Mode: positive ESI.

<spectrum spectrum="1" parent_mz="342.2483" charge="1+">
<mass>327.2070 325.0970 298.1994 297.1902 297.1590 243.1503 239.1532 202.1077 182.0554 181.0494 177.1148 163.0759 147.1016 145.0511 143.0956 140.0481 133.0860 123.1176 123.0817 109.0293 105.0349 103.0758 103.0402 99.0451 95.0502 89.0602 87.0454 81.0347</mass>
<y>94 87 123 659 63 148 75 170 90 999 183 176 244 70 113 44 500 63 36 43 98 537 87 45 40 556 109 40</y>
<label>"" "" "" "C13H29O7+ loss of C2H7N" "" "" "" "" "" "" "C11H15NO+•" "C10H11O2+ loss of C5H25NO5" "C7H15O3+ loss of C8H21NO4" "" "" "" "C6H13O3+" "C9H15+" "" "C6H5O2+" "" "C5H11O2+" "" "C5H7O2+" "" "C4H9O2+" "" "C5H5O+"</label>
</spectrum>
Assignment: Likely formula C15H32O7 ([M+NH4]+, ion C15H36NO7+). Confidence 0.75. Retention time: 2.0 min.

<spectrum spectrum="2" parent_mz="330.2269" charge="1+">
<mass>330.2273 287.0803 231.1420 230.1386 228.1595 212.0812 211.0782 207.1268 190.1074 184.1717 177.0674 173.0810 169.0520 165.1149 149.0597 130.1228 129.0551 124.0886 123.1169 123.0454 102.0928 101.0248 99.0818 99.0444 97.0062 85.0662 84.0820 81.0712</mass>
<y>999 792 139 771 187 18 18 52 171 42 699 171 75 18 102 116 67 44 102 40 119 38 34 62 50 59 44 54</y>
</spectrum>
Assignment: Tentative composition C17H32NO5+. A better scan would help confirm this. Retention time: 2.0 min.

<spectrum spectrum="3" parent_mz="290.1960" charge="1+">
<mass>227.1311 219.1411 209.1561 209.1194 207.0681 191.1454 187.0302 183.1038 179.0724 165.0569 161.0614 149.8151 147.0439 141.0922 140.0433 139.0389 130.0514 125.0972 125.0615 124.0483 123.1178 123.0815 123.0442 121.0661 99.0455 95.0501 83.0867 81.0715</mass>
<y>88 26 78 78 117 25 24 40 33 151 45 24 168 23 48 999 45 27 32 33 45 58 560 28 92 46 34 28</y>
<label>"" "" "" "" "" "" "" "" "" "" "" "" "C9H7O2+ loss of C5H21NO3" "" "" "C7H7O3+ loss of C7H21NO2" "" "" "" "" "C9H15+ loss of C5H13NO5" "C8H11O+ loss of C6H17NO4" "C7H7O2+ loss of C7H21NO3" "" "" "C6H7O+ loss of C8H21NO4" "" ""</label>
</spectrum>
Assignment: Likely formula C14H24O5 ([M+NH4]+, ion C14H28NO5+). A better scan would help confirm this. Confidence 0.72. Retention time: 2.0 min.

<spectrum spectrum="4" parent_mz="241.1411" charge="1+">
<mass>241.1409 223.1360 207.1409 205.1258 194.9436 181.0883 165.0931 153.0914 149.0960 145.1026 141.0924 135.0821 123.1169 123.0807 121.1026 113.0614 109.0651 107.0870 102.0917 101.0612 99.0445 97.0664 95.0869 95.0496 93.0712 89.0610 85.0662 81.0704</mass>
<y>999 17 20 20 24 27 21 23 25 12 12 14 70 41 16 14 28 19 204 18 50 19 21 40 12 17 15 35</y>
<label>"precursor" "" "" "" "" "" "" "C9H13O2+ loss of C2H9NaO2" "C10H13O+ loss of CH9NaO3" "" "" "" "C9H15+ loss of C2H7NaO4" "C8H11O+ loss of C3H11NaO3" "" "" "C7H9O+ loss of C4H13NaO3" "" "" "" "C5H7O2+ loss of C6H15NaO2" "" "" "C6H7O+ loss of C5H15NaO3" "" "" "" "C6H9+ loss of C5H13NaO4"</label>
</spectrum>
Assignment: Tentative composition C11H22NaO4+. A better scan would help confirm this. Confidence 0.80. Retention time: 1.9 min.

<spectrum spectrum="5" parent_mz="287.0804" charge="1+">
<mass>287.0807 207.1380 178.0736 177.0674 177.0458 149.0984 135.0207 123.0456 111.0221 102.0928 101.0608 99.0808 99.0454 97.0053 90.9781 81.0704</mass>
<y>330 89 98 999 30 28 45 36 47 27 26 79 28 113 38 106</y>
<label>"precursor" "" "" "C7H14O3P+ loss of C2H7O3P" "" "" "C4H8O3P+ loss of C5H13O3P" "" "" "" "" "C6H11O+ loss of C3H10O5P2" "" "CH6O3P+ loss of C8H15O3P" "" "C6H9+"</label>
</spectrum>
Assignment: Tentative composition C9H21O6P2+. A better scan would help confirm this. Confidence 0.73. Retention time: 2.0 min.
Structure candidates for C9H20O6P2 [M+H]+, most likely first: 24% CCC1(COP(C)(=O)OC)COP(C)(=O)OC1; 6% COP1(=O)OC(C)(P(=O)(OC)OC)CC1(C)C; 6% CCC1(COP(C)(=O)CO)COP(C)(=O)OC1; 64% something else

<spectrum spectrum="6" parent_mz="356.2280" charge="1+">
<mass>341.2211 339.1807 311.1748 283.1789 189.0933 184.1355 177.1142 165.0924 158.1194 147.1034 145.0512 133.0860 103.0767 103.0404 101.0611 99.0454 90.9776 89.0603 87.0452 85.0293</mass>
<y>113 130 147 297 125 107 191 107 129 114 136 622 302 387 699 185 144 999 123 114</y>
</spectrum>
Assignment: The ion is C15H34NO8+. A better scan would help confirm this. Retention time: 2.1 min.

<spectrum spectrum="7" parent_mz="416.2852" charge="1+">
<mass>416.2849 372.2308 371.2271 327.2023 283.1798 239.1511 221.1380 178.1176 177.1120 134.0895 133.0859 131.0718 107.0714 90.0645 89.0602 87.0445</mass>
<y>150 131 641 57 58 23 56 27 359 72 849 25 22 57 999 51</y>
<label>"precursor" "" "C16H35O9+ loss of C2H7N" "C14H31O8+ loss of C4H11NO" "" "" "C10H21O5+ loss of C8H21NO4" "" "C8H17O4+" "" "C6H13O3+" "" "" "" "C4H9O2+" "C4H7O2+"</label>
</spectrum>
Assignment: Likely formula C18H38O9 ([M+NH4]+, ion C18H42NO9+). Class: Organooxygen compounds. Confidence 0.84. Retention time: 2.0 min.
Structure candidates for C18H38O9 [M+NH4]+, most likely first: 41% 3,6,9,12,15,18,21,24-octaoxahexacosan-1-ol, CCOCCOCCOCCOCCOCCOCCOCCOCCO; 59% something else

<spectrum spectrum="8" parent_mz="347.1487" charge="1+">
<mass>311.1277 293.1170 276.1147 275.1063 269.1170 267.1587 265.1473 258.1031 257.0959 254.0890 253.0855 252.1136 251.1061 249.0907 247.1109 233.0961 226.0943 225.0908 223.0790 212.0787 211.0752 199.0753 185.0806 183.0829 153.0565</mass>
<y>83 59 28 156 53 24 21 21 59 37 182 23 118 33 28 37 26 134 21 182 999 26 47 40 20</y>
<label>"C19H19O4+ loss of 2 H2O" "C19H17O3+ loss of 3 H2O" "" "C19H15O2+ loss of H8O4" "C17H17O3+ loss of C2H6O3" "" "" "" "C19H13O+ loss of H10O5" "" "C16H13O3+ loss of C3H10O3" "" "C17H15O2+ loss of C2H8O4" "" "" "" "" "C15H13O2+ loss of C4H10O4" "" "" "C14H11O2+ loss of C5H12O4" "" "C9H13O4+ loss of C10H10O2" "" ""</label>
</spectrum>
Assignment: [M+H]+ of C19H22O6; a weak lead is Oc1ccc2cc1-c1cc(ccc1O)CC(O)C(O)CC(O)C(O)C2 or something close to it. Confidence 0.51. Retention time: 2.0 min.
Structure candidates for C19H22O6 [M+H]+, most likely first: 35% Oc1ccc2cc1-c1cc(ccc1O)CC(O)C(O)CC(O)C(O)C2; 11% Oc1ccc2cc1-c1cc(ccc1O)CC(O)C(O)C(O)CC(O)C2; 54% something else

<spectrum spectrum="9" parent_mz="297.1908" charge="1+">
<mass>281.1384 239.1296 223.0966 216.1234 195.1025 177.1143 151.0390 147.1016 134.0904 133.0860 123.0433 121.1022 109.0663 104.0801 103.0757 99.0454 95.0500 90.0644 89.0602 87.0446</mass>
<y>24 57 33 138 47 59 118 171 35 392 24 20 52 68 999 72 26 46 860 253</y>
<label>"" "" "" "" "C11H15O3+ loss of C2H14O4" "" "" "C7H15O3+ loss of C6H14O4" "" "C6H13O3+ loss of C7H16O4" "" "" "" "" "C5H11O2+ loss of C8H18O5" "" "" "" "C4H9O2+" "C4H7O2+"</label>
</spectrum>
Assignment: [M+H]+ of C13H28O7; best candidate, uncertain: hexaethylene glycol monomethyl ether, COCCOCCOCCOCCOCCOCCO. Confidence 0.59. Retention time: 2.0 min.
Structure candidates for C13H28O7 [M+H]+, most likely first: 59% hexaethylene glycol monomethyl ether, COCCOCCOCCOCCOCCOCCO; 41% something else

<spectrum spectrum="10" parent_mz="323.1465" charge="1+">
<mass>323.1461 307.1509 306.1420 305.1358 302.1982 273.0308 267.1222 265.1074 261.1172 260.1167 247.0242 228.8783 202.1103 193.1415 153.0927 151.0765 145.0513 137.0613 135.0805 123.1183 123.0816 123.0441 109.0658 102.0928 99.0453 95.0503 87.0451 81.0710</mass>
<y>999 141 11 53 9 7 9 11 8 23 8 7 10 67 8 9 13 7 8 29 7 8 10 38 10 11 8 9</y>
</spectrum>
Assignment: Likely formula C15H24O6 ([M+Na]+, ion C15H24NaO6+). Retention time: 2.0 min.

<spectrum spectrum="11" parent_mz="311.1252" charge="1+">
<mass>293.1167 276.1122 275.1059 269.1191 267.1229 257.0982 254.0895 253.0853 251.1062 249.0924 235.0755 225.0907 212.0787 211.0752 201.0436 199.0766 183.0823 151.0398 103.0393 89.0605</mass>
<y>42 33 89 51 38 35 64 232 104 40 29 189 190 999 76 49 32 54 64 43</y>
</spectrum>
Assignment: Low-mass fragments fit 103.0393 C4H7O3+. Candidate ion formulas, none certain: C17H20NaO4+ (score 0.21, explains 63%). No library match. Retention time: 2.0 min.

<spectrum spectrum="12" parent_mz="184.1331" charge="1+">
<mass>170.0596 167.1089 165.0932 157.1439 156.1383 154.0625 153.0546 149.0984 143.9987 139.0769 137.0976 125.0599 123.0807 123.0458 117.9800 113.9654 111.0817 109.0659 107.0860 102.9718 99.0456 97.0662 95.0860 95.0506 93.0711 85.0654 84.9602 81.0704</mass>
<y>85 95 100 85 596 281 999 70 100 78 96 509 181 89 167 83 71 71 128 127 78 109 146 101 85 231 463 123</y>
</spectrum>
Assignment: The ion is C10H18NO2+. A better scan would help confirm this. Some main peaks are unassigned, so the spectrum may be mixed. Retention time: 2.0 min.

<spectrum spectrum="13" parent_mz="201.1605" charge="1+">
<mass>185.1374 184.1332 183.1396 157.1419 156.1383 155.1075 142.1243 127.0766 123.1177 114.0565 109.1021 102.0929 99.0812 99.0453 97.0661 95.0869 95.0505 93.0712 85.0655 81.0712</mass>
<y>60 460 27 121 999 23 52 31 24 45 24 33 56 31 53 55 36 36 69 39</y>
<label>"" "C10H18NO2+ loss of NH3" "" "" "C9H18NO+ loss of CH3NO" "" "" "" "" "" "" "" "C6H11O+ loss of C4H10N2O" "" "" "" "" "" "C5H9O+ loss of C5H12N2O" ""</label>
</spectrum>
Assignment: Tentative composition C10H21N2O2+. A better scan would help confirm this. Confidence 0.80. Retention time: 2.0 min.

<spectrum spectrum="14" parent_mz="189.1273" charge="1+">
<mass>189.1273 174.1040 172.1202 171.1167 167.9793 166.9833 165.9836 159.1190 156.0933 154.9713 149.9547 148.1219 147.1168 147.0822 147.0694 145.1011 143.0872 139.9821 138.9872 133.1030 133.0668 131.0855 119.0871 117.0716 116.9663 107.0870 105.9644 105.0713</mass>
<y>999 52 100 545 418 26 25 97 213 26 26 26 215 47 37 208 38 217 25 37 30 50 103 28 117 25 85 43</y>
<label>"precursor" "" "" "C13H15+ loss of H2O" "" "" "" "" "C12H12+•" "" "" "" "C11H15+ loss of C2H2O" "" "" "C11H13+ loss of C2H4O" "" "" "" "" "" "C10H11+ loss of C3H6O" "" "" "" "" "" ""</label>
</spectrum>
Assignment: The ion is C13H17O+. A better scan would help confirm this. Confidence 0.96. Retention time: 1.9 min.
Structure candidates for C13H16O [M+H]+, most likely first: 12% 2-methyl-3-prop-2-enyl-1,6,7,7a-tetrahydroinden-5-one, C=CCC1=C(C)CC2CCC(=O)C=C12; 4% 5-ethenyl-4a-methyl-3,4,7,8-tetrahydronaphthalen-2-one, C=CC1=CCCC2=CC(=O)CCC12C; 4% 3-methyl-5-prop-1-en-2-yltricyclo[4.3.0.01,4]non-2-en-7-one, C=C(C)C1C2C(=O)CCC23C=C(C)C13; 80% something else

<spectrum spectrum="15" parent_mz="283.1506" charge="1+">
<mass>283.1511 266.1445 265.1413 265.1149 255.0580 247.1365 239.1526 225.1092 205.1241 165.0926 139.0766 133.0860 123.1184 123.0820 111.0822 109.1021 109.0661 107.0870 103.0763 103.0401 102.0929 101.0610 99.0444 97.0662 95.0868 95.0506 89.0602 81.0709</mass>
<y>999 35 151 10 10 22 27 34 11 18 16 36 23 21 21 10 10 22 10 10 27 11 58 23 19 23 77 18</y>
<label>"precursor" "" "C13H22NaO4+ loss of H2O" "" "" "" "" "C10H18NaO4+ loss of C3H6O" "" "" "C8H11O2+ loss of C5H13NaO3" "C6H13O3+ loss of C7H11NaO2" "" "" "" "C8H13+ loss of C5H11NaO5" "" "" "C5H11O2+ loss of C8H13NaO3" "C4H7O3+ loss of C9H17NaO2" "" "" "C5H7O2+ loss of C8H17NaO3" "" "" "" "C4H9O2+ loss of C9H15NaO3" "C6H9+"</label>
</spectrum>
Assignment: Likely formula C13H24O5 ([M+Na]+, ion C13H24NaO5+). A better scan would help confirm this. Confidence 0.76. Retention time: 1.9 min.

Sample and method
Listed for the study as a whole: Homo sapiens, environmental samples
MS platform: Orbitrap (Q-Exactive)
Study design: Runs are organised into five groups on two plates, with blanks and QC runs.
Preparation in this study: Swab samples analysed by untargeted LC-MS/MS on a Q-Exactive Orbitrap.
Material: swab
